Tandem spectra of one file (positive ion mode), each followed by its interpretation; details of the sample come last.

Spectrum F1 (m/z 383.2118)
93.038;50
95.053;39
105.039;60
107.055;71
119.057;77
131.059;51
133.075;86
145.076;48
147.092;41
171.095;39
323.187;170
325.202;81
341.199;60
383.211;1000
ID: Low-mass fragments fit 145.076 C9H9N2+. Eluted at 5.1 min.

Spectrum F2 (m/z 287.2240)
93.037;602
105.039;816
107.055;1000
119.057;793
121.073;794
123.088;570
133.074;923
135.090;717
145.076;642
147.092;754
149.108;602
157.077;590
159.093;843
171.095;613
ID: Low-mass fragments fit 149.108 C9H13N2+, 145.076 C9H9N2+. Eluted at 5.1 min.

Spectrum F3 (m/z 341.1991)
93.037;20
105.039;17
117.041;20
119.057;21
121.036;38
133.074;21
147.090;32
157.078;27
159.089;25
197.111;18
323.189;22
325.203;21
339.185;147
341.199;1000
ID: Losses from the precursor: H2O to 323.189. Eluted at 5.2 min.

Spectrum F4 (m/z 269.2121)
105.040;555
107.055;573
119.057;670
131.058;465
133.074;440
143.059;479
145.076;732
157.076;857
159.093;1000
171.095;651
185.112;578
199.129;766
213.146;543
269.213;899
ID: No annotation. Eluted at 5.2 min.

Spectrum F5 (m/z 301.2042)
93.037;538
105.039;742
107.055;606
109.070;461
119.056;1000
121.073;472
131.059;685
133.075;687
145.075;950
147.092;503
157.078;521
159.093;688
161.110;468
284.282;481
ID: No confident match or formula. Eluted at 5.2 min.

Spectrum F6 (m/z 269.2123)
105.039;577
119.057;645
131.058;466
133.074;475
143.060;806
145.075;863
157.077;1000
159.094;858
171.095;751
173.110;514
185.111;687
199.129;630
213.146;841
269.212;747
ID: Unknown. Eluted at 5.2 min.

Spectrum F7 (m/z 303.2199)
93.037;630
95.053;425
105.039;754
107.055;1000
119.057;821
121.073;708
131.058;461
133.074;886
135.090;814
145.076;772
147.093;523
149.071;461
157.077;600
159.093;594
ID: No confident match or formula. Eluted at 5.2 min.

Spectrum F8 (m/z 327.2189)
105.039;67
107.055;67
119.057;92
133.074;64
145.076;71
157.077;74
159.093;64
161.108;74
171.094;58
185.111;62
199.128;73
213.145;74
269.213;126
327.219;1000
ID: Low-mass fragments fit 145.076 C9H9N2+. Eluted at 5.2 min.

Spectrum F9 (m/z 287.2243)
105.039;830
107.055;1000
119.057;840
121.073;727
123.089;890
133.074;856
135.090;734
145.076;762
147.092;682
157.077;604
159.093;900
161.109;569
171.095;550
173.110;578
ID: Low-mass fragments fit 145.076 C9H9N2+. Eluted at 5.2 min.

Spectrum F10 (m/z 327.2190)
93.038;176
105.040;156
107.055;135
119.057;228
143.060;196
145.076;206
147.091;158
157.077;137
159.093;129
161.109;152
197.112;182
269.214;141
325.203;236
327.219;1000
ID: Low-mass fragments fit 145.076 C9H9N2+, 143.060 C9H7N2+. Eluted at 5.3 min.

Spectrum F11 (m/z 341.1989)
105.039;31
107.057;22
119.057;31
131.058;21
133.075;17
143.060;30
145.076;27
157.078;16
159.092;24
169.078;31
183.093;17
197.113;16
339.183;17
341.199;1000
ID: Low-mass fragments fit 159.092 C10H11N2+, 145.076 C9H9N2+. Possible markers: 159.092 (tryptophan immonium). Eluted at 5.3 min.

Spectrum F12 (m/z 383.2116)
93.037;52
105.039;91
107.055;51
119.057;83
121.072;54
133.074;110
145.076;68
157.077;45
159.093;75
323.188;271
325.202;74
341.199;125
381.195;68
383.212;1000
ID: Low-mass fragments fit 145.076 C9H9N2+. Eluted at 5.3 min.

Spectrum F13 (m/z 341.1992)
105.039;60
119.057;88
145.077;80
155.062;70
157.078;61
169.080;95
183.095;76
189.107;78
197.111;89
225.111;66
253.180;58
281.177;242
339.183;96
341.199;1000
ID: Losses from the precursor: C2H4O2 to 281.177. Eluted at 5.3 min.

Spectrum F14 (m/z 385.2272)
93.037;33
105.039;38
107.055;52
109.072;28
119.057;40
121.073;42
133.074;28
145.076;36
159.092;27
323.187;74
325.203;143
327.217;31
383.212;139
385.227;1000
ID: Low-mass fragments fit 159.092 C10H11N2+, 145.076 C9H9N2+. Possible markers: 159.092 (tryptophan immonium). Eluted at 5.3 min.

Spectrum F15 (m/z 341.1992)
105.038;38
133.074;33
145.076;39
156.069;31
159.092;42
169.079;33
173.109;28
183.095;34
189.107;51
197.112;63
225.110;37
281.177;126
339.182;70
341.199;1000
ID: Losses from the precursor: C2H4O2 to 281.177. Low-mass fragments fit 145.076 C9H9N2+. Eluted at 5.4 min.

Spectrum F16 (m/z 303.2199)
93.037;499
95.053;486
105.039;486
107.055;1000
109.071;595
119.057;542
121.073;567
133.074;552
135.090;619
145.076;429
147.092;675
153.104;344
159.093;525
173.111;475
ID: Low-mass fragments fit 145.076 C9H9N2+. Eluted at 5.4 min.

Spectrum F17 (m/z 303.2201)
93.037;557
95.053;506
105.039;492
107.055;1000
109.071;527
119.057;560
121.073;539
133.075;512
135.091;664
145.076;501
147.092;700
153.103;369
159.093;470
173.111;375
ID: No annotation. Eluted at 5.5 min.

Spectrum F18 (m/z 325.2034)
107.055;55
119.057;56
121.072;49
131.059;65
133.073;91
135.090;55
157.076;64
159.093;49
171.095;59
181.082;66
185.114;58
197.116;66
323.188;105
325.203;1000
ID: Low-mass fragments fit 157.076 C10H9N2+. Eluted at 5.5 min.

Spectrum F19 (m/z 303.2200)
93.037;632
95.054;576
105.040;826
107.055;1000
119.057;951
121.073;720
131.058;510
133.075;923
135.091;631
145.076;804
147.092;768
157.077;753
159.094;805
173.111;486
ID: Low-mass fragments fit 145.076 C9H9N2+. Eluted at 5.5 min.

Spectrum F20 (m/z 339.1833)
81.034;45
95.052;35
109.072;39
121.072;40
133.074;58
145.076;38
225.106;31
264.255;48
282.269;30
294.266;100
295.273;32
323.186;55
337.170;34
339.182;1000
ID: Low-mass fragments fit 145.076 C9H9N2+. Eluted at 5.5 min.

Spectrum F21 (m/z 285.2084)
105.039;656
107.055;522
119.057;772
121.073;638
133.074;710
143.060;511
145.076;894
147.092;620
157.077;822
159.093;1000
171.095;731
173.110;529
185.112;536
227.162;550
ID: Low-mass fragments fit 145.076 C9H9N2+, 143.060 C9H7N2+. Eluted at 5.5 min.

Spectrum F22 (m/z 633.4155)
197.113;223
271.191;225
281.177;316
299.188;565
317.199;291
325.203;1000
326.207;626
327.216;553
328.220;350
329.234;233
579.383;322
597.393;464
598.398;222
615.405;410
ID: The ion is C40H57O6+. This ion alone may not settle the call. Eluted at 5.7 min.

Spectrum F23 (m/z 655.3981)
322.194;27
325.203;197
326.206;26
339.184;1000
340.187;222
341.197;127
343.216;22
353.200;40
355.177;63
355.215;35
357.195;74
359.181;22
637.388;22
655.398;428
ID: The ion is C40H56NaO6+. Much of the strong signal is not assigned to this ion. Eluted at 5.7 min.

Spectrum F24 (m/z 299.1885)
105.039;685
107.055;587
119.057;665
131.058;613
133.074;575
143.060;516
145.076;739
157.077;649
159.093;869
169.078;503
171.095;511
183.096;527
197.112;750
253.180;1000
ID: Low-mass fragments fit 145.076 C9H9N2+, 143.060 C9H7N2+. Eluted at 5.7 min.

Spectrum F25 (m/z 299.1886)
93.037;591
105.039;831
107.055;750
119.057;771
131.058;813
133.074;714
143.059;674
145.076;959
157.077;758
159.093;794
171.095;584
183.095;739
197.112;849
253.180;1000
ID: No annotation. Eluted at 5.7 min.

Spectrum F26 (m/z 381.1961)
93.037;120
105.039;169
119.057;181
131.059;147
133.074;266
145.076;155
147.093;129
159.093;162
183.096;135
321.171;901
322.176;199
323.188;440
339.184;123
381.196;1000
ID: Losses from the precursor: C2H2O to 339.184. Low-mass fragments fit 145.076 C9H9N2+. Eluted at 5.8 min.

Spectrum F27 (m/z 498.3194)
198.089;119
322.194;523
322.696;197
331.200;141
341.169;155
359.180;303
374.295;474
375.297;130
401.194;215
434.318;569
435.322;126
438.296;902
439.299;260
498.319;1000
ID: Losses from the precursor: C2H4O2 to 438.296. Eluted at 5.8 min.

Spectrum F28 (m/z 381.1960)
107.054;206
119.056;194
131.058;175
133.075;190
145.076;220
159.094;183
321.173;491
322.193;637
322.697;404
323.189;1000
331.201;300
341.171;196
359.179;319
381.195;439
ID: Low-mass fragments fit 145.076 C9H9N2+. Eluted at 5.8 min.

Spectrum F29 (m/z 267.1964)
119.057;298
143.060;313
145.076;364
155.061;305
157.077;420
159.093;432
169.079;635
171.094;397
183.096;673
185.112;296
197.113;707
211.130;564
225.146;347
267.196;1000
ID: No confident match or formula. Eluted at 5.8 min.

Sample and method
Organism: Lobophytum sp.
MS platform: maXis
Material: soft coral extract
Title: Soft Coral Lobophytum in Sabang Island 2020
Keywords: Soft Coral, Diterpene, Cembranoids
